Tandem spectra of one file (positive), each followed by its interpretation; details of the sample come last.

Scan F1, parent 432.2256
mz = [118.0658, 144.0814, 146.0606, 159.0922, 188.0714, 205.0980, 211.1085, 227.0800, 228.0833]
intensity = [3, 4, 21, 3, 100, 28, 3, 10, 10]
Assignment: Tentatively CC(C)CC(NC(=O)C(N)CC(N)=O)C(=O)NC(Cc1c[nH]c2ccccc12)C(=O)O or a related isomer (C21H29N5O5, [M+H]+). Likely class: Polypeptides. (p = 0.52). RT 1.8 min.
Possible structures for C21H29N5O5 [M+H]+ (probability): 0.23 CC(C)CC(NC(=O)C(N)CC(N)=O)C(=O)NC(Cc1c[nH]c2ccccc12)C(=O)O; 0.07 CCC(C)C(NC(=O)C(N)CC(N)=O)C(=O)NC(Cc1c[nH]c2ccccc12)C(=O)O; 0.70 not listed
Peaks: 205.0980 C11H13N2O2+; 188.0714 C11H10NO2+; 146.0606 C9H8NO+

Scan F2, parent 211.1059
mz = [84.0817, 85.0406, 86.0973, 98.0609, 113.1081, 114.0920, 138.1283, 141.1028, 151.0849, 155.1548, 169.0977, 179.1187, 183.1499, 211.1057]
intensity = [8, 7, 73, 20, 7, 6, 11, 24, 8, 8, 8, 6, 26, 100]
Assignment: Precursor loses C2H4O2 to 151.0849. By mass alone: 169.0977 C8H13N2O2+, 141.1028 C7H13N2O+, 114.0920 C6H12NO+, 113.1081 C6H13N2+, 98.0609 C5H8NO+, 86.0973 C5H12N+, 85.0406 C3H5N2O+, 84.0817 C5H10N+. Formula: undetermined. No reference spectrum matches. RT 1.9 min.

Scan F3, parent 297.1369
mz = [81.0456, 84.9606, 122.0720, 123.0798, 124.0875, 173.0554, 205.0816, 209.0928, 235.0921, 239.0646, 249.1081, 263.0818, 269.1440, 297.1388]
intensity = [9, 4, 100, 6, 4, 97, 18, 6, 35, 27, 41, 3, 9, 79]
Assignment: By mass alone: 122.0720 C6H8N3+, 81.0456 C4H5N2+. Formula: undetermined. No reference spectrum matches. RT 1.9 min.

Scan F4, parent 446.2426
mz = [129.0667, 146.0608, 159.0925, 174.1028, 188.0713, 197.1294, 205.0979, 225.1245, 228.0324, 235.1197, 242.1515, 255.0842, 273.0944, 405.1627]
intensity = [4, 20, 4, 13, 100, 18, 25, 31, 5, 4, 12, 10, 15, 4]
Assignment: Likely formula C22H31N5O5 ([M+H]+, ion C22H32N5O5+). (p = 0.97). RT 1.9 min.
Possible structures for C22H31N5O5 [M+H]+ (probability): 0.25 CC(C)CC(NC(=O)C(N)CCC(N)=O)C(=O)NC(Cc1c[nH]c2ccccc12)C(=O)O; 0.06 CCC(C)C(NC(=O)C(N)CCC(N)=O)C(=O)NC(Cc1c[nH]c2ccccc12)C(=O)O; 0.05 CC(C)CC(N)C(=O)NC(CCC(N)=O)C(=O)NC(Cc1c[nH]c2ccccc12)C(=O)O; 0.64 not listed
Peaks: 242.1515 C11H20N3O3+; 235.1197 C11H15N4O2+; 225.1245 C11H17N2O3+; 205.0979 C11H13N2O2+; 197.1294 C10H17N2O2+; 188.0713 C11H10NO2+; 174.1028 C10H12N3+; 146.0608 C9H8NO+; 129.0667 C5H9N2O2+

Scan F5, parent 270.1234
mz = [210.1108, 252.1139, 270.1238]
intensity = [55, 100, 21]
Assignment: Likely formula C15H15N3O2 ([M+H]+, ion C15H16N3O2+). This scan alone may not settle the call. (p = 0.74). RT 1.9 min.
Peaks: 270.1238 precursor; 252.1139 C15H14N3O+

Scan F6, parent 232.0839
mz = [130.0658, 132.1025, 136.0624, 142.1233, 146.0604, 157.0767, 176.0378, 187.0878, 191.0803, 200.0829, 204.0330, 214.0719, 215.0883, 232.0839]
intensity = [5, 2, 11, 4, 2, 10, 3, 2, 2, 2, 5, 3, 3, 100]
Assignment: Ion formula probably C10H10N5O2+. RT 1.9 min.

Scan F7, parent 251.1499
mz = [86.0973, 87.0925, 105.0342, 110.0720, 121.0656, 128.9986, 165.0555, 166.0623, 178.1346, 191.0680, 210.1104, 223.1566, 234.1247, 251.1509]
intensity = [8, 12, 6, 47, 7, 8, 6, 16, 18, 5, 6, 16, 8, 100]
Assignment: By mass alone: 110.0720 C5H8N3+, 87.0925 C4H11N2+, 86.0973 C5H12N+. Formula: undetermined. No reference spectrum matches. RT 1.9 min.

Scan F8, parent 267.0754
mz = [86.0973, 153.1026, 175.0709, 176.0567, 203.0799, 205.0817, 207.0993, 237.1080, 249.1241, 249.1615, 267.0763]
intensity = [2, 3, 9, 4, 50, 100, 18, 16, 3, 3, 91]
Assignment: Ion formula probably C13H12N2NaO3+. This ion alone may not settle the call. RT 1.9 min.

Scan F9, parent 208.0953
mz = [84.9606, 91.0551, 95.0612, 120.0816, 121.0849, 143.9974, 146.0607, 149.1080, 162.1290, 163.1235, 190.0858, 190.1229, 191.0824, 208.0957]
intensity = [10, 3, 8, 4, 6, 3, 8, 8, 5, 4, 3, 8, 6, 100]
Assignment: Precursor loses H2O to 190.0858. Formula: undetermined. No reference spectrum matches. RT 1.9 min.

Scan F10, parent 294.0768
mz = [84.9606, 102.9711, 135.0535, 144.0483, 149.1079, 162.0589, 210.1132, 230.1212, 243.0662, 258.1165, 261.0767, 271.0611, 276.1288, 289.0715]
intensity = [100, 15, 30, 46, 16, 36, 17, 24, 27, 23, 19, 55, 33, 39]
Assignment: By mass alone: 149.1079 C9H13N2+. Formula: undetermined. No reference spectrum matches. RT 1.9 min.

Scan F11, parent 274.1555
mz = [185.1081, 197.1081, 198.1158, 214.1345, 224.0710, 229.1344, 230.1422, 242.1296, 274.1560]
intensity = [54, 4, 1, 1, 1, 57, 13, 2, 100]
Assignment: Precursor loses CH3NO to 229.1344. Tentative formulas, best first: C15H20N3O2+ (score 0.57, explains 89%). If right, neutral C15H19N3O2, [M+H]+. Assuming C15H20N3O2+: main product ions: 229.1344 C14H17N2O+, 197.1081 C13H13N2+, 185.1081 C12H13N2+. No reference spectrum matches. RT 1.9 min.

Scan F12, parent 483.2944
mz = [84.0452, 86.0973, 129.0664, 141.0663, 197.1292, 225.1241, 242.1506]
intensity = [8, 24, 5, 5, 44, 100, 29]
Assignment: Ion formula probably C22H39N6O6+. (p = 0.78). RT 1.9 min.
Possible structures for C11H19N3O3 [2M+H]+ (probability): 0.30 CC(C)CC(NC(=O)C1CCC(=O)N1)C(N)=O; 0.12 CC(C)CC1NC(=O)C(CCC(N)=O)NC1=O; 0.58 not listed
Peaks: 242.1506 C11H20N3O3+; 225.1241 C11H17N2O3+; 197.1292 C10H17N2O2+; 141.0663 C6H9N2O2+; 129.0664 C5H9N2O2+; 86.0973 C5H12N+; 84.0452 C4H6NO+

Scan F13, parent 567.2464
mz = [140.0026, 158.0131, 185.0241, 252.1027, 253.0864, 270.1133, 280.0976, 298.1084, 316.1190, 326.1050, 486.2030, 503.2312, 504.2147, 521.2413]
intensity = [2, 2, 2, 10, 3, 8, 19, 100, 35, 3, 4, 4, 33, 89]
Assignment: Ion formula probably C29H35N4O8+. (p = 0.51). RT 2.0 min.
Peaks: 521.2413 C28H33N4O6+; 504.2147 C28H30N3O6+; 503.2312 C28H31N4O5+; 316.1190 C17H18NO5+; 298.1084 C17H16NO4+; 280.0976 C17H14NO3+; 270.1133 C16H16NO3+; 252.1027 C16H14NO2+

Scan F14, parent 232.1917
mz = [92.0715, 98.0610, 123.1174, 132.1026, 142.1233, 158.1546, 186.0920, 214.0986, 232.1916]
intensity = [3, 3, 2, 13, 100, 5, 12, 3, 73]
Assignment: Likely formula C12H25NO3 ([M+H]+, ion C12H26NO3+). (p = 0.84). RT 2.0 min.
Peaks: 232.1916 precursor; 158.1546 C9H20NO+; 142.1233 C8H16NO+; 132.1026 C6H14NO2+

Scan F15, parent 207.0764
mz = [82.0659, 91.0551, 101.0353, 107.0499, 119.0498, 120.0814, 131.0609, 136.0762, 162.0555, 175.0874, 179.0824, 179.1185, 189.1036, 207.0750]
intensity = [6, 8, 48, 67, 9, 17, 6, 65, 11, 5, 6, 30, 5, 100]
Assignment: Precursor loses CH3NO to 162.0555. Tentative formulas, best first: C10H11N2O3+ (score 0.84, explains 77%). If right, neutral C10H10N2O3, [M+H]+. Assuming C10H11N2O3+: fragment formulas: 179.0824 C9H11N2O2+, 162.0555 C9H8NO2+, 136.0762 C8H10NO+, 131.0609 C8H7N2+, 120.0814 C8H10N+, 119.0498 C8H7O+, 107.0499 C7H7O+, 101.0353 C3H5N2O2+, 91.0551 C7H7+, 82.0659 C5H8N+. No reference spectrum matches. RT 2.0 min.

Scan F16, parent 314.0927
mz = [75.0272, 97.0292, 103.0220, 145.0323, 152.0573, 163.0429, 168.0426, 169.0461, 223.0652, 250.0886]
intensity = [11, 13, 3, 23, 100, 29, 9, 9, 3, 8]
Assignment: [M+H]+ of C11H15N5O4S, probably CSCC1OC(n2cnc3c(=O)[nH]c(N)nc32)C(O)C1O. (p = 0.74). RT 2.0 min.
Possible structures for C11H15N5O4S [M+H]+ (probability): 0.74 CSCC1OC(n2cnc3c(=O)[nH]c(N)nc32)C(O)C1O; 0.26 not listed
Peaks: 163.0429 C6H11O3S+ from *C1OC(CSC)C(O)C1O; 152.0573 C5H6N5O+ protonated guanine; 145.0323 C6H9O2S+; 97.0292 C5H5O2+; 75.0272 C3H7S+

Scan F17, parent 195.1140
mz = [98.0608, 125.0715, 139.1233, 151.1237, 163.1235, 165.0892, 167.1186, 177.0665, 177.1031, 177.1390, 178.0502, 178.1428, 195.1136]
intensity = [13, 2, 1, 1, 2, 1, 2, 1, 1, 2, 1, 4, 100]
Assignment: Ion formula probably C10H15N2O2+. (p = 0.81). RT 2.0 min.
Peaks: 195.1136 precursor; 177.1031 C10H13N2O+; 167.1186 C9H15N2O+; 151.1237 C9H15N2+; 139.1233 C8H15N2+; 125.0715 C6H9N2O+; 98.0608 C5H8NO+

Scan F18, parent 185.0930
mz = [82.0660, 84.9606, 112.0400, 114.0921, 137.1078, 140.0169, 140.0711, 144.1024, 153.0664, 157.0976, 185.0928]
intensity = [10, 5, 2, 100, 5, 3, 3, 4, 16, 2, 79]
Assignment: Ion formula probably C8H13N2O3+. (p = 0.64). RT 2.0 min.
Peaks: 185.0928 precursor; 153.0664 C7H9N2O2+; 114.0921 C6H12NO+; 82.0660 C5H8N+

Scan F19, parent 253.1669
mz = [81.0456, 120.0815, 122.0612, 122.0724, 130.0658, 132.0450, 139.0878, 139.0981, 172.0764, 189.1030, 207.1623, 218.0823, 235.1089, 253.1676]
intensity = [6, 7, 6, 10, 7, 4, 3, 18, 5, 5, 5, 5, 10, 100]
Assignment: Ion formula probably C12H21N4O2+. (p = 0.61). RT 2.0 min.
Peaks: 253.1676 precursor; 207.1623 C11H19N4+; 189.1030 C11H13N2O+; 139.0981 C6H11N4+; 139.0878 C7H11N2O+; 132.0450 C8H6NO+; 130.0658 C9H8N+; 122.0724 C6H8N3+; 122.0612 C7H8NO+; 120.0815 C8H10N+; 81.0456 C4H5N2+

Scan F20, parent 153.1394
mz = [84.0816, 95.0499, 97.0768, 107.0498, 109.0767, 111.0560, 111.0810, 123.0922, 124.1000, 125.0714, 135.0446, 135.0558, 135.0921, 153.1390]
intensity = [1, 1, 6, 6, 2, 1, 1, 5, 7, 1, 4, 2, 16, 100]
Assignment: Ion formula probably C9H17N2+. RT 2.0 min.

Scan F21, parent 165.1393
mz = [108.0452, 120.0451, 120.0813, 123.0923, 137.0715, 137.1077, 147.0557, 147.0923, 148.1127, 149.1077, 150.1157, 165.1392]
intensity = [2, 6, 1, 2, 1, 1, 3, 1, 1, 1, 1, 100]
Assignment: Ion formula probably C10H17N2+. RT 2.0 min.

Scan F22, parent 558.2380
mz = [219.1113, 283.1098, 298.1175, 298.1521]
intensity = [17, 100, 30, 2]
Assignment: Ion formula probably C30H32N5O6+. (p = 0.52). RT 2.0 min.
Peaks: 298.1175 C13H18N2O6+•; 283.1098 C16H15N2O3+

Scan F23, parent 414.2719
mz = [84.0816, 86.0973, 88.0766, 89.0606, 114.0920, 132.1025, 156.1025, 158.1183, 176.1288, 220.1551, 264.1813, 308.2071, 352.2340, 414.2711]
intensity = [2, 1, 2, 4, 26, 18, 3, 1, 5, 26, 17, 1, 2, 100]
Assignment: Likely formula C18H39NO9 ([M+H]+, ion C18H40NO9+). (p = 0.90). RT 2.0 min.
Peaks: 414.2711 precursor; 352.2340 C16H34NO7+; 308.2071 C14H30NO6+; 264.1813 C12H26NO5+; 220.1551 C10H22NO4+; 176.1288 C8H18NO3+; 156.1025 C8H14NO2+; 132.1025 C6H14NO2+; 114.0920 C6H12NO+; 89.0606 C4H9O2+; 88.0766 C4H10NO+; 84.0816 C5H10N+

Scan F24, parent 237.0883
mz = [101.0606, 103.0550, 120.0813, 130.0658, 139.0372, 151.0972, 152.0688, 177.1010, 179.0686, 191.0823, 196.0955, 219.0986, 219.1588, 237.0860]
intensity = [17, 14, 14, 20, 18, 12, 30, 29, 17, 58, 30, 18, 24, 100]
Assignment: Precursor loses CH2O2 to 191.0823. By mass alone: 151.0972 C6H15O4+, 130.0658 C9H8N+, 120.0813 C8H10N+, 103.0550 C8H7+, 101.0606 C5H9O2+. Formula: undetermined. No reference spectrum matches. RT 2.1 min.

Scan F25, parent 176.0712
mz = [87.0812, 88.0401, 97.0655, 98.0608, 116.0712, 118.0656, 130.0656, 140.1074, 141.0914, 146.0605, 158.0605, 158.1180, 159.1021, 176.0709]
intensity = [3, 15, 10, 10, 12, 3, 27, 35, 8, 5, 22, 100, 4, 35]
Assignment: Likely formula C10H9NO2 ([M+H]+, ion C10H10NO2+). RT 2.1 min.

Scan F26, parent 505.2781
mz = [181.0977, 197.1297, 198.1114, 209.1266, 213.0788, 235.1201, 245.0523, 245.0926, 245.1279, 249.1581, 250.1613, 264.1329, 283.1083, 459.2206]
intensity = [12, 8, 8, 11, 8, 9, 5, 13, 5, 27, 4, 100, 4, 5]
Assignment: Tentatively CC(C)CC1NC(=O)C(CCC(N)=O)NC1=O or a related isomer (C11H19N3O3, [2M+Na]+). Likely class: Carboxylic acids and derivatives. This ion alone may not settle the call. (p = 0.51). RT 2.1 min.
Peaks: 264.1329 C11H19N3NaO3+; 249.1581 C12H22N2NaO2+; 245.1279 C12H18N2NaO2+; 245.0926 C13H13N2O3+; 245.0523 C7H9N4O6+; 235.1201 C11H15N4O2+; 213.0788 C11H9N4O+; 209.1266 C9H18N2NaO2+; 198.1114 C8H17NNaO3+; 197.1297 C10H17N2O2+; 181.0977 C9H13N2O2+

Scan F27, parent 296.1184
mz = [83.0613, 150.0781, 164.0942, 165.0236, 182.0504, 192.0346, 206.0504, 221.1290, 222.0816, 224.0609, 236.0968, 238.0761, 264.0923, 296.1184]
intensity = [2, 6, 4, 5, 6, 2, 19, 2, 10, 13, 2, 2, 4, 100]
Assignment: Precursor loses CH4O to 264.0923, C2H4O2 to 236.0968. Tentative formulas, best first: C12H18N5O2S+ (score 0.82, explains 94%). If right, neutral C12H17N5O2S, [M+H]+. Assuming C12H18N5O2S+: assigned ions: 264.0923 C11H14N5OS+, 238.0761 C9H12N5OS+, 236.0968 C10H14N5S+, 224.0609 C8H10N5OS+, 222.0816 C9H12N5S+, 206.0504 C8H8N5S+, 192.0346 C7H6N5S+, 182.0504 C6H8N5S+, 165.0236 C6H5N4S+, 164.0942 C7H10N5+, 150.0781 C6H8N5+, 83.0613 C4H7N2+. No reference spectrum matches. RT 2.1 min.

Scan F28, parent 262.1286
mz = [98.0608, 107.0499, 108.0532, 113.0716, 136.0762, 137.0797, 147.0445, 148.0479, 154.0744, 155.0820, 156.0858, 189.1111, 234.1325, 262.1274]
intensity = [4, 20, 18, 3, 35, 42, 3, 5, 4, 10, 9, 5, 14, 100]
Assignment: Ion formula probably C14H17N2O3+. What was isolated is the M+1 isotope of that ion. (p = 0.88). RT 2.1 min.

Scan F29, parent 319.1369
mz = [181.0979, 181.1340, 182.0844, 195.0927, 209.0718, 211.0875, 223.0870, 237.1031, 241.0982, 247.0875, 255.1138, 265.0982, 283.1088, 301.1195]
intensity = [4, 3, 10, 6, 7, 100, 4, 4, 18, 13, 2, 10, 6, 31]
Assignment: Likely metal adduct ion. (p = 0.55). RT 2.1 min.

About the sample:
Listed for the study as a whole: Epicoccum, Bacillus
Instrument: Q Exactive
Preparation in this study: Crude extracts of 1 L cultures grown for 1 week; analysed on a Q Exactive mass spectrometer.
Sample: material: crude extract of culture; time: 1 week
Data set: Florida Citrus Strains crude extracts - 02212020
